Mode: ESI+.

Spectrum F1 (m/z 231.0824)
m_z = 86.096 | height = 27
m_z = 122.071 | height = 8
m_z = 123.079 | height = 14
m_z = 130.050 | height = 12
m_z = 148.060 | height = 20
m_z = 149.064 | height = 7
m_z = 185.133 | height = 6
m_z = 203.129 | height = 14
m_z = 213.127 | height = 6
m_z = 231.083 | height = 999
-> Formula: undetermined. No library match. RT 1.1 min.

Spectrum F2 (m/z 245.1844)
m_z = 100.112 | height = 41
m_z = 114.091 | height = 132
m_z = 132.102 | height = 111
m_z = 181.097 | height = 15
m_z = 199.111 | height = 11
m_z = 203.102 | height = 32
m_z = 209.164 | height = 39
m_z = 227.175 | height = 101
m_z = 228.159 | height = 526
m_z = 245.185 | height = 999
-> [M+H]+ of C12H24N2O3, probably N-(6-aminohexanoyl)-6-aminohexanoic acid, NCCCCCC(=O)NCCCCCC(=O)O. Likely class: Fatty Acyls. Estimated probability 0.72. RT 1.2 min.
Annotated peaks: m/z 100.112 C6H14N+; m/z 114.091 C6H12NO+ (*C(=O)CCCCCN); m/z 132.102 C6H14NO2+ (*NCCCCCC(=O)O); m/z 209.164 C12H21N2O+ (2 H2O lost); m/z 227.175 C12H23N2O2+ (H2O lost); m/z 228.159 C12H22NO3+ (NH3 lost); m/z 245.185 precursor
Chance of each structure for C12H24N2O3 [M+H]+: N-(6-aminohexanoyl)-6-aminohexanoic acid, NCCCCCC(=O)NCCCCCC(=O)O, p=0.72; none of these, p=0.28

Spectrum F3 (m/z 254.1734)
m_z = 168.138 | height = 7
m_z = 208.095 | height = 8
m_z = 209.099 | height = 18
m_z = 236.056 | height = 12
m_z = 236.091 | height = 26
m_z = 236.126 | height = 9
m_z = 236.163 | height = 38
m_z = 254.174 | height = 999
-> Best ion formula, uncertain: C14H24NO3+. The call may need more than this one scan. RT 1.2 min.

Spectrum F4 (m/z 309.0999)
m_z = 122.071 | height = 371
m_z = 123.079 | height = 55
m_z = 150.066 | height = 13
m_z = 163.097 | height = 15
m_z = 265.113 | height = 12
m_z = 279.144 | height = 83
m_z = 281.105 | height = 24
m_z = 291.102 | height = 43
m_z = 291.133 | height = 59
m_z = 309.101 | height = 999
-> [M+H]+ of C13H16N4O3S; best candidate, uncertain: cycotiamine, CC(=C1CCOC(=O)S1)N(C=O)Cc1cnc(C)nc1N. Estimated probability 0.52. RT 1.2 min.
Annotated peaks: m/z 122.071 C6H8N3+; m/z 123.079 C6H9N3+•; m/z 163.097 C8H11N4+; m/z 281.105 C12H17N4O2S+ (CO lost); m/z 309.101 precursor
Chance of each structure for C13H16N4O3S [M+H]+: cycotiamine, CC(=C1CCOC(=O)S1)N(C=O)Cc1cnc(C)nc1N, p=0.52; none of these, p=0.48

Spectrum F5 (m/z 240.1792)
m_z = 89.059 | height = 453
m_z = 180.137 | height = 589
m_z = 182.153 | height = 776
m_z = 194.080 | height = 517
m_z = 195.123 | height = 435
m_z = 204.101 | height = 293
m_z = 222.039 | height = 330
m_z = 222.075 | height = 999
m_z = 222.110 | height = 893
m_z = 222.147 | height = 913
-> Best ion formula, uncertain: C10H26NO5+. A better scan would help confirm this. RT 1.2 min.

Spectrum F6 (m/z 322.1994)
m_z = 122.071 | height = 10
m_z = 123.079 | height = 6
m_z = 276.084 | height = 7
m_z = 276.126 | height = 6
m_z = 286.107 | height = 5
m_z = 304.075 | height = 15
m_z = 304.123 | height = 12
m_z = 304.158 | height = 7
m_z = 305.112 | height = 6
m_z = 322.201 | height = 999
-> Best ion formula, uncertain: C18H28NO4+. A better scan would help confirm this. RT 1.3 min.

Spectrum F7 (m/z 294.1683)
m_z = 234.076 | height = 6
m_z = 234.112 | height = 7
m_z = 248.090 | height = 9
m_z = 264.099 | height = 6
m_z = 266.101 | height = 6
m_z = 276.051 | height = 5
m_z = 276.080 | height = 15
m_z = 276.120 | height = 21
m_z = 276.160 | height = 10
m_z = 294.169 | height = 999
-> Best ion formula, uncertain: C16H24NO4+. The call may need more than this one scan. RT 1.3 min.

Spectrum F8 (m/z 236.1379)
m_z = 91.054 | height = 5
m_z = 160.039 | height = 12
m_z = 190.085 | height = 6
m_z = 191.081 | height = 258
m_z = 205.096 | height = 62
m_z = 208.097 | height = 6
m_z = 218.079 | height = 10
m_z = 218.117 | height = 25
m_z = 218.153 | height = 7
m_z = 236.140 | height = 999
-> Mass differences fit CH5N to 205.096, C2H7N to 191.081. Ranked ion formulas (unconfirmed): C12H18N3O2+, score 0.57. If C12H18N3O2+: assigned ions: 205.096 C11H13N2O2+, 191.081 C10H11N2O2+. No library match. RT 1.4 min.

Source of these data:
Source given for the study: environmental samples
Mass spectrometer: LTQ Orbitrap Elite
Extract: solid phase extraction, PPL 200 mg
Material: bulk seawater dissolved organic matter
Data set: IIN - SeaScape2019 Bloom1+2 Bulk Water Community Metabolome (DOM)
Repository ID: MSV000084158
